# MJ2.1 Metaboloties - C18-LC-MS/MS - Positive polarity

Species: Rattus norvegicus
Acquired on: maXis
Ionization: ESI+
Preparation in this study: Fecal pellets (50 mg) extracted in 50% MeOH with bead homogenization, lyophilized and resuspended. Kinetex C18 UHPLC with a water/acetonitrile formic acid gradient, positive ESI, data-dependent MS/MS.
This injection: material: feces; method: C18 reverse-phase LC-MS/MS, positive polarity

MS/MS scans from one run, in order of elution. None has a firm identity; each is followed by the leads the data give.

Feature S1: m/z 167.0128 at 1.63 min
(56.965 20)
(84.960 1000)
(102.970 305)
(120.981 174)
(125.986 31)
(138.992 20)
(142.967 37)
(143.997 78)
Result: Likely inorganic or metal-containing ion. (p = 0.80)

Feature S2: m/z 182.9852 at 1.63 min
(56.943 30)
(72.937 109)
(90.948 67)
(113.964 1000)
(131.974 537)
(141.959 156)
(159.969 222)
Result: Likely inorganic or metal-containing ion. (p = 0.80)

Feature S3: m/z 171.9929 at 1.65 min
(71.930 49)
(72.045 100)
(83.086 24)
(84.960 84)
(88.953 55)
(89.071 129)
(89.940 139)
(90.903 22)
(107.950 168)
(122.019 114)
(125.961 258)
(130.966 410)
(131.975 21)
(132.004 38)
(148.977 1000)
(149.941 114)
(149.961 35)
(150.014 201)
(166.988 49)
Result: Likely inorganic or metal-containing ion. (p = 0.80)

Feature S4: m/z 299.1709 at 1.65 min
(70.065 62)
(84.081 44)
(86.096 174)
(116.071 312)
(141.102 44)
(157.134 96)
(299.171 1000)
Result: Tentative formulas, best first: C13H23N4O4+ 0.70. Top candidate: [M+H]+ of C13H22N4O4. If C13H23N4O4+: fragments: 157.134 C8H17N2O+, 141.102 C7H13N2O+, 116.071 C5H10NO2+, 86.096 C5H12N+, 84.081 C5H10N+, 70.065 C4H8N+. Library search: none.

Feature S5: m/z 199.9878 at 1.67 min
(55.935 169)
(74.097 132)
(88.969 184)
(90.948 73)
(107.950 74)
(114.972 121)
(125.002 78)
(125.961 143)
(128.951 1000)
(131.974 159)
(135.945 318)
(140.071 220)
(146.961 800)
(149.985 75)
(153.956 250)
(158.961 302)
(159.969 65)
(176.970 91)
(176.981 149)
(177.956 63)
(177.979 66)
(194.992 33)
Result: Likely inorganic or metal-containing ion. (p = 0.80)

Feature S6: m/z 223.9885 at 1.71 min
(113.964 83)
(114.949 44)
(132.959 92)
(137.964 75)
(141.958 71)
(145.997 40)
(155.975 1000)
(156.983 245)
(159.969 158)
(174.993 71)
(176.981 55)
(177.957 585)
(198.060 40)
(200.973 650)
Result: Likely inorganic or metal-containing ion. (p = 0.80)

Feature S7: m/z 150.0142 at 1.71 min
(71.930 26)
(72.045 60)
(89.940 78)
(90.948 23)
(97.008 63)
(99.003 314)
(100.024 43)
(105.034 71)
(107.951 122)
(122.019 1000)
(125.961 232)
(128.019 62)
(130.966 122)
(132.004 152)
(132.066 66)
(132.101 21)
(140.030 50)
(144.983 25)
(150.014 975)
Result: Neutral losses: H2O to 132.004, CO to 122.019. Formula: undetermined. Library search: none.

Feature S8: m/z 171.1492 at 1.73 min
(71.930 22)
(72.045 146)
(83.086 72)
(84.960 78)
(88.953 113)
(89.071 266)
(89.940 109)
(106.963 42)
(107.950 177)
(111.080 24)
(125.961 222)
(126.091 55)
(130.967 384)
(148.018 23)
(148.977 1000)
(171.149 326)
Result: Best ion formula, uncertain: C9H19N2O+. Some main peaks are unassigned, so the spectrum may be mixed.

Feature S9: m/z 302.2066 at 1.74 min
(72.081 87) = C4H10N+
(74.001 35)
(84.045 36)
(84.081 56) = C5H10N+
(86.097 1000) = C5H12N+
(137.060 196) = C8H9O2+
(142.109 39)
(157.134 834) = C8H17N2O+
(158.138 43)
(185.129 271) = C9H17N2O2+
Result: [M+H]+ of C14H27N3O4; a weak lead is Ala-Ile-Val, CCC(C)C(NC(=O)C(C)N)C(=O)NC(C(=O)O)C(C)C or something close to it. (p = 0.58).
Ranked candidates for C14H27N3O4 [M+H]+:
- Ala-Ile-Val, CCC(C)C(NC(=O)C(C)N)C(=O)NC(C(=O)O)C(C)C (58%)
- Ala-Leu-Val, CC(C)CC(NC(=O)C(C)N)C(=O)NC(C(=O)O)C(C)C (6%)
- not listed (36%)

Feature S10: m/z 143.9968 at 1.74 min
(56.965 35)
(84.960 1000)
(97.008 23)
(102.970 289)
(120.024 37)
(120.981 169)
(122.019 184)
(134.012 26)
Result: Likely inorganic or metal-containing ion. (p = 0.80)

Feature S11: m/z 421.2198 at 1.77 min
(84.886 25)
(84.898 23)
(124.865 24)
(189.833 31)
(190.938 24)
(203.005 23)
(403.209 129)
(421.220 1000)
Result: Best ion formula, uncertain: C21H34NaO7+.

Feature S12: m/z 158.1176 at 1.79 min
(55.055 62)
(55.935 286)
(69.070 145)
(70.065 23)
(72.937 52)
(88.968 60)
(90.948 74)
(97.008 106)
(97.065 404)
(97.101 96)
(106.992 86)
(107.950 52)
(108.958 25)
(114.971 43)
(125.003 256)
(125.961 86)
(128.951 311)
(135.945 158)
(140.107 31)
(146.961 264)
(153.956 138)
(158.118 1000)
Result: The ion is C8H16NO2+. This scan alone may not settle the call.

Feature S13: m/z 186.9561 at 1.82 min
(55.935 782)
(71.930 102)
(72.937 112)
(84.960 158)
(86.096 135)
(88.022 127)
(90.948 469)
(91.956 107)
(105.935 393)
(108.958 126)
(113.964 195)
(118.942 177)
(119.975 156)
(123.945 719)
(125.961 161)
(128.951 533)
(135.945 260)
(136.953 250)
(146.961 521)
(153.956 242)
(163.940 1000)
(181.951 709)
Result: Likely inorganic or metal-containing ion. (p = 0.80)

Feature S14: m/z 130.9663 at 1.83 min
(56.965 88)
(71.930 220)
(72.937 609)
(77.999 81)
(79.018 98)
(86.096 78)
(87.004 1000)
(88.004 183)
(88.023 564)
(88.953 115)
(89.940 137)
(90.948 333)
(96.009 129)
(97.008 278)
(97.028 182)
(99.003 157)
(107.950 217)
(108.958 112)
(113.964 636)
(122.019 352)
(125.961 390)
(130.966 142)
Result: Probably not a sample metabolite as such: iron adduct ion, FeC2H5NO2+. (p = 0.97)

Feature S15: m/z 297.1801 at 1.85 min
(55.055 18) = C4H7+
(83.049 8) = C5H7O+
(86.096 8) = C5H12N+
(97.076 111) = C5H9N2+
(101.060 35) = C5H9O2+
(136.076 10) = C8H10NO+
(140.068 40)
(197.129 179) = C10H17N2O2+
(232.927 6)
(297.180 1000) = C15H25N2O4+ precursor
Result: Best ion formula, uncertain: C15H25N2O4+. This scan alone may not settle the call. (p = 0.78)
